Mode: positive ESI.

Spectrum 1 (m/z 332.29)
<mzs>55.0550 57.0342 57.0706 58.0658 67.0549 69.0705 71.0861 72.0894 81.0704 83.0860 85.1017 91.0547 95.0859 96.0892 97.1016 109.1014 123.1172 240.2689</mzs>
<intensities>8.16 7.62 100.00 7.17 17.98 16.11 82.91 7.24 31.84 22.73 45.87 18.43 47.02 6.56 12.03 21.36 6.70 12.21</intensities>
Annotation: Small ions: 123.1172 C9H15+, 109.1014 C8H13+, 97.1016 C7H13+, 95.0859 C7H11+, 91.0547 C7H7+, 85.1017 C6H13+, 83.0860 C6H11+, 81.0704 C6H9+, 71.0861 C5H11+, 69.0705 C5H9+, 67.0549 C5H7+, 58.0658 C3H8N+, 57.0706 C4H9+, 57.0342 C3H5O+, 55.0550 C4H7+. Possible markers: 91.0547 (benzyl or tropylium). No formula scored well. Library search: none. Retention time: 358 s.

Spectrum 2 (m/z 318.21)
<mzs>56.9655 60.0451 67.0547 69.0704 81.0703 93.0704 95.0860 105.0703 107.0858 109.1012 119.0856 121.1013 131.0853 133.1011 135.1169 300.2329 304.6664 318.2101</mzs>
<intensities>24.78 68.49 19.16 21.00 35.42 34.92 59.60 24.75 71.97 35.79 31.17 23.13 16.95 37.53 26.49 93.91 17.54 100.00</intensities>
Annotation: Small ions: 109.1012 C8H13+, 107.0858 C8H11+, 105.0703 C8H9+, 95.0860 C7H11+, 93.0704 C7H9+, 81.0703 C6H9+, 69.0704 C5H9+, 67.0547 C5H7+, 60.0451 C2H6NO+. No formula scored well. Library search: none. Retention time: 353 s.

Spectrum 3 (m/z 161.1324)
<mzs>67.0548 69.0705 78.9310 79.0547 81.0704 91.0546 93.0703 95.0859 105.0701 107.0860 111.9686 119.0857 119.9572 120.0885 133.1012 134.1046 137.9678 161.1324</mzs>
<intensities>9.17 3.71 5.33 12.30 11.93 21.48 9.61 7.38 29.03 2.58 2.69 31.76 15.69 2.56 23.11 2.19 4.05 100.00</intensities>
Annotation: Small ions: 119.0857 C9H11+, 107.0860 C8H11+, 105.0701 C8H9+, 95.0859 C7H11+, 93.0703 C7H9+, 91.0546 C7H7+, 81.0704 C6H9+, 79.0547 C6H7+, 69.0705 C5H9+, 67.0548 C5H7+. Possible markers: 91.0546 (benzyl or tropylium). No formula scored well. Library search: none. Retention time: 350 s.

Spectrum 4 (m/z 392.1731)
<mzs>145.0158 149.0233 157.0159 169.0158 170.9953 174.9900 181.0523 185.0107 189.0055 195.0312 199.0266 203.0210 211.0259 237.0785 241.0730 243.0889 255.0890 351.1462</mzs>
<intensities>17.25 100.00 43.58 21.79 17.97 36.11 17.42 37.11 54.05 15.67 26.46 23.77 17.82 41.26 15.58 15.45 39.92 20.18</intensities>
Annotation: Likely calcium adduct ion: CaC17H28N4O4+. Confidence 0.73. Retention time: 350 s.

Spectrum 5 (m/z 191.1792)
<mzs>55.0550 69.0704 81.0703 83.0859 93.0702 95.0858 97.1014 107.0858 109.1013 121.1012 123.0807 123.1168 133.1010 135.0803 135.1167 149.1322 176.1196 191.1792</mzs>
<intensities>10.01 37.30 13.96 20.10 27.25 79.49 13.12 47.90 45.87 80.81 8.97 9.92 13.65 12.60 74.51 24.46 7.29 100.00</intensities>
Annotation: Small ions: 149.1322 C11H17+, 123.1168 C9H15+, 109.1013 C8H13+, 107.0858 C8H11+, 97.1014 C7H13+, 95.0858 C7H11+, 93.0702 C7H9+, 83.0859 C6H11+, 81.0703 C6H9+, 69.0704 C5H9+, 55.0550 C4H7+. No formula scored well. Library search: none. Retention time: 355 s.

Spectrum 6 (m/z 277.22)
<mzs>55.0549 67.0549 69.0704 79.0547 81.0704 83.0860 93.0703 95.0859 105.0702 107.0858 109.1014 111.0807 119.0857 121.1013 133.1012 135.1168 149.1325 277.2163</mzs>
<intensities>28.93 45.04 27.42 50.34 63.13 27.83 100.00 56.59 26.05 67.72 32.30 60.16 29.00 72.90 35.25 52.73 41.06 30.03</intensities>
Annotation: Small ions: 69.0704 C5H9+, 67.0549 C5H7+, 55.0549 C4H7+. No formula scored well. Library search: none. Retention time: 346 s.

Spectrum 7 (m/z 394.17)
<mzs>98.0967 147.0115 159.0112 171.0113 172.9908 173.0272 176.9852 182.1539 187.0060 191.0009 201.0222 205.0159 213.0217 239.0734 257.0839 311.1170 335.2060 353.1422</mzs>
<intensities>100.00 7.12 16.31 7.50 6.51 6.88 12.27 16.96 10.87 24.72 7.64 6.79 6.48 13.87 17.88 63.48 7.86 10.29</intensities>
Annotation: Small ions: 98.0967 C6H12N+. No formula scored well. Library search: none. Retention time: 351 s.

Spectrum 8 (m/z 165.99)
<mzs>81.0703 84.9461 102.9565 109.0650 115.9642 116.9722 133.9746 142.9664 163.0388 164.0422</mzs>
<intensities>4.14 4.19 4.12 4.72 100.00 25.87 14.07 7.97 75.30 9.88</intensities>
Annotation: Likely inorganic or metal-containing ion. Confidence 0.80. Retention time: 354 s.

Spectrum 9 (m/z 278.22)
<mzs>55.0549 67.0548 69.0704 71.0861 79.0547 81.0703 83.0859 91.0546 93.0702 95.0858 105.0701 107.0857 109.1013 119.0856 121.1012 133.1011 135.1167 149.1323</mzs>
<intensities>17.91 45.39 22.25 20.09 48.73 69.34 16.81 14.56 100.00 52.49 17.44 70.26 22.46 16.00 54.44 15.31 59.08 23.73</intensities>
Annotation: Best ion formula, uncertain: C18H29O2+. The selected precursor is its M+1 isotope peak. Confidence 0.87. Retention time: 353 s.

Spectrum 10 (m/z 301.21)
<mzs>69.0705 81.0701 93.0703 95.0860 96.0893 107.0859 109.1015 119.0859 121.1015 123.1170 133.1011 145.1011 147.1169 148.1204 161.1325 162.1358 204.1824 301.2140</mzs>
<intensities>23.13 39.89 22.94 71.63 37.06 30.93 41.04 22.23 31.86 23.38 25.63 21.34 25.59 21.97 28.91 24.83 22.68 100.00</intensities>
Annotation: Small ions: 95.0860 C7H11+, 93.0703 C7H9+, 81.0701 C6H9+, 69.0705 C5H9+. No formula scored well. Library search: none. Retention time: 360 s.

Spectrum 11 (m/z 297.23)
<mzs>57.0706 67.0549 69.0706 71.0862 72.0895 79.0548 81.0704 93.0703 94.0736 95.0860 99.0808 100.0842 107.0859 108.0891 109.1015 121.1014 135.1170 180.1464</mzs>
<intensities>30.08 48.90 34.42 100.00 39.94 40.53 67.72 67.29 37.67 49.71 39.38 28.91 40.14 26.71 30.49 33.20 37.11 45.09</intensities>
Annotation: Small ions: 109.1015 C8H13+, 107.0859 C8H11+, 95.0860 C7H11+, 93.0703 C7H9+, 81.0704 C6H9+, 79.0548 C6H7+, 71.0862 C5H11+, 69.0706 C5H9+, 67.0549 C5H7+, 57.0706 C4H9+. No formula scored well. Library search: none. Retention time: 351 s.

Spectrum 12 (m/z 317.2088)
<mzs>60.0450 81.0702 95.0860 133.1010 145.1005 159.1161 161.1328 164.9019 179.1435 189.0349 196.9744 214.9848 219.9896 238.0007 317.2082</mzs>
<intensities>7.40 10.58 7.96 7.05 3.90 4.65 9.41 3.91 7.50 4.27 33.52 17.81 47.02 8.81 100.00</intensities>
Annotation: Small ions: 161.1328 C12H17+, 95.0860 C7H11+, 81.0702 C6H9+, 60.0450 C2H6NO+. No formula scored well. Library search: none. Retention time: 363 s.

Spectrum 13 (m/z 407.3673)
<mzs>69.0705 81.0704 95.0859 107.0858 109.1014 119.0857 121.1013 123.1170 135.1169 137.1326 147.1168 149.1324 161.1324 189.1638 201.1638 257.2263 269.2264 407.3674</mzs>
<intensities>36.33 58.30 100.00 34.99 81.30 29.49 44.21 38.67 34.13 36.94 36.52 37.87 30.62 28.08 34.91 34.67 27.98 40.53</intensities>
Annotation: Small ions: 161.1324 C12H17+, 149.1324 C11H17+, 147.1168 C11H15+, 137.1326 C10H17+, 123.1170 C9H15+, 119.0857 C9H11+, 109.1014 C8H13+, 107.0858 C8H11+, 95.0859 C7H11+, 81.0704 C6H9+, 69.0705 C5H9+. No formula scored well. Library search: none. Retention time: 359 s.

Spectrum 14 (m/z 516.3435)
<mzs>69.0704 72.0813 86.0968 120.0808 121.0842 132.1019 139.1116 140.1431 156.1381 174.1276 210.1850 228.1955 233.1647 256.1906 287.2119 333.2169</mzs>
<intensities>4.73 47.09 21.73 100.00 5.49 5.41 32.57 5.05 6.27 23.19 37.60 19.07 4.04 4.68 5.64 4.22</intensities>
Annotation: Small ions: 174.1276 C12H16N+, 140.1431 C9H18N+, 132.1019 C6H14NO2+, 120.0808 C8H10N+, 86.0968 C5H12N+, 72.0813 C4H10N+. Possible markers: 120.0808 (phenylalanine immonium), 86.0968 (leucine or isoleucine immonium). No formula scored well. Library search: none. Retention time: 347 s.

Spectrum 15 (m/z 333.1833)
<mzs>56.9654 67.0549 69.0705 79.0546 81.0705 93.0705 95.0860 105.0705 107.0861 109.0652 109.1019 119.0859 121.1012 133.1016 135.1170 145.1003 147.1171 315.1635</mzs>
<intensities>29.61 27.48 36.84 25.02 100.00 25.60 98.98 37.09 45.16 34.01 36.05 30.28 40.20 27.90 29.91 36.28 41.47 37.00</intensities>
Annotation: Small ions: 147.1171 C11H15+, 119.0859 C9H11+, 109.1019 C8H13+, 109.0652 C7H9O+, 107.0861 C8H11+, 105.0705 C8H9+, 95.0860 C7H11+, 93.0705 C7H9+, 81.0705 C6H9+, 79.0546 C6H7+, 69.0705 C5H9+, 67.0549 C5H7+. No formula scored well. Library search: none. Retention time: 350 s.

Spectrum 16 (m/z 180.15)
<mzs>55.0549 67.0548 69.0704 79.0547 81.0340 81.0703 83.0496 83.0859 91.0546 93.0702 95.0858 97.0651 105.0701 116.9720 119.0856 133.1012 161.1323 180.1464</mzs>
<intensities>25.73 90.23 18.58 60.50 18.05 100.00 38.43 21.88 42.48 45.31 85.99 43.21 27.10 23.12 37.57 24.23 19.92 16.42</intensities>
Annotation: Small ions: 119.0856 C9H11+, 105.0701 C8H9+, 95.0858 C7H11+, 93.0702 C7H9+, 91.0546 C7H7+, 83.0859 C6H11+, 81.0703 C6H9+, 79.0547 C6H7+, 69.0704 C5H9+, 67.0548 C5H7+, 55.0549 C4H7+. Possible markers: 91.0546 (benzyl or tropylium). No formula scored well. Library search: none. Retention time: 351 s.

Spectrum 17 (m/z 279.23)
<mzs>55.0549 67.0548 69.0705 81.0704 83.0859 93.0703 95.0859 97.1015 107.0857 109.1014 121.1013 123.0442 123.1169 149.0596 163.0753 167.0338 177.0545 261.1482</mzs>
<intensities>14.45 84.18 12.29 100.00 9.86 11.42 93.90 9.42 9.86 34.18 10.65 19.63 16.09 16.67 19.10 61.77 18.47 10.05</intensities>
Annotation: Small ions: 123.1169 C9H15+, 123.0442 C7H7O2+, 107.0857 C8H11+, 97.1015 C7H13+, 83.0859 C6H11+, 69.0705 C5H9+, 67.0548 C5H7+, 55.0549 C4H7+. No formula scored well. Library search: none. Retention time: 347 s.

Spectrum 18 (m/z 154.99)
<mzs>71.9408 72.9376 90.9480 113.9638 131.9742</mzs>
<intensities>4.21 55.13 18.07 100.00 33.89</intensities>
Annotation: Likely inorganic or metal-containing ion. Confidence 0.80. Retention time: 362 s.

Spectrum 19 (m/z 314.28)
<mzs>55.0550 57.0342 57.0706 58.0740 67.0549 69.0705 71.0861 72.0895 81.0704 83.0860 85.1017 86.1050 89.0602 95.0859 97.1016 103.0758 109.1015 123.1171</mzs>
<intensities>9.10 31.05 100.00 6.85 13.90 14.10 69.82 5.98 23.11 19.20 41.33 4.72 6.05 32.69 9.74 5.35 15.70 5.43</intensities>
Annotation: Small ions: 123.1171 C9H15+, 109.1015 C8H13+, 103.0758 C5H11O2+, 97.1016 C7H13+, 95.0859 C7H11+, 89.0602 C4H9O2+, 85.1017 C6H13+, 83.0860 C6H11+, 81.0704 C6H9+, 71.0861 C5H11+, 69.0705 C5H9+, 67.0549 C5H7+, 57.0706 C4H9+, 57.0342 C3H5O+, 55.0550 C4H7+. No formula scored well. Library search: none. Retention time: 358 s.

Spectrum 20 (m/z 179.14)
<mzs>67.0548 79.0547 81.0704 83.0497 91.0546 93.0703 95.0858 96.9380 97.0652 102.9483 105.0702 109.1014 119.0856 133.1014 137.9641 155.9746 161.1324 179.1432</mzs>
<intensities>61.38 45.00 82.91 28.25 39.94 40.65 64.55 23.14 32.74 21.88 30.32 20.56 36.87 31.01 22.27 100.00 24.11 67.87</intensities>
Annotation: Small ions: 119.0856 C9H11+, 109.1014 C8H13+. No formula scored well. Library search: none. Retention time: 354 s.

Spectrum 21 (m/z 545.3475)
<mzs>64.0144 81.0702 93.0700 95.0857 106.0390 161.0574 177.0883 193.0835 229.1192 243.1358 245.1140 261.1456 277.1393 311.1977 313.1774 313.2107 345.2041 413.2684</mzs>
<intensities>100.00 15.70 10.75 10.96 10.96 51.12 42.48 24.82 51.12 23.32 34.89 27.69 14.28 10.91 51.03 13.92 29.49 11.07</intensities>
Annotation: Small ions: 95.0857 C7H11+, 93.0700 C7H9+, 81.0702 C6H9+. No formula scored well. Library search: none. Retention time: 355 s.

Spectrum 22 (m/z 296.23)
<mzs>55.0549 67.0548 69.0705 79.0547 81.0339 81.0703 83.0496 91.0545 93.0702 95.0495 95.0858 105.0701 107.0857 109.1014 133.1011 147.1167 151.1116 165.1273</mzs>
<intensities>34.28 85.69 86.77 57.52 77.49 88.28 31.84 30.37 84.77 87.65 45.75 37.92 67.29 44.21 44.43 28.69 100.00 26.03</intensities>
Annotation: A weak lead: FA 18:3;O, C18H30O3, [M+H]+. The selected precursor is its M+1 isotope peak. Confidence 0.52. Retention time: 357 s.

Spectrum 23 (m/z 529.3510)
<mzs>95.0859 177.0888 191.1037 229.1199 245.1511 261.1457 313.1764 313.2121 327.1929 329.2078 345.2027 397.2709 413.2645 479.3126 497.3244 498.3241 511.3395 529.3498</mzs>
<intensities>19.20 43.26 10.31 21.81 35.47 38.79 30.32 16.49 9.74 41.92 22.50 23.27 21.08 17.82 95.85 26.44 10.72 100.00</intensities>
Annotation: Small ions: 95.0859 C7H11+. No formula scored well. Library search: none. Retention time: 352 s.

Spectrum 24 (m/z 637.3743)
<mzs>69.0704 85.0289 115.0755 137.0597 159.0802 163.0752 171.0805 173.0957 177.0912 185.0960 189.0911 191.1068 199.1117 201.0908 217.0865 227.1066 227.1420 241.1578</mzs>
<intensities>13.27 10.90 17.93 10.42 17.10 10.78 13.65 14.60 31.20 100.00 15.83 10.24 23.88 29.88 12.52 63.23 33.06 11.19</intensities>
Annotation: Small ions: 115.0755 C6H11O2+, 85.0289 C4H5O2+, 69.0704 C5H9+. No formula scored well. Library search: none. Retention time: 346 s.

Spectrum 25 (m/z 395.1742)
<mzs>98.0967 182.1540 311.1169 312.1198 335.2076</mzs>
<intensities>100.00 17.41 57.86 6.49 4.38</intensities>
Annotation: Small ions: 98.0967 C6H12N+. No formula scored well. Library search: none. Retention time: 352 s.

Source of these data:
Source: Euphorbiaceae
Instrument: Q-Exactive Plus
Study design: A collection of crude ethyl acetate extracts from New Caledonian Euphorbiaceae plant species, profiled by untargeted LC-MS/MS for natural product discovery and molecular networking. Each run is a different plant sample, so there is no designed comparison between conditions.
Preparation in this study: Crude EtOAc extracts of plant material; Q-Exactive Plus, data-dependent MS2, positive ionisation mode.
Sample: material: plant crude extract; extract: ethyl acetate; setting: New Caledonia; method: Q-Exactive Plus, ddMS2, positive mode
Title: New Caledonian Euphorbiaceae part1
Repository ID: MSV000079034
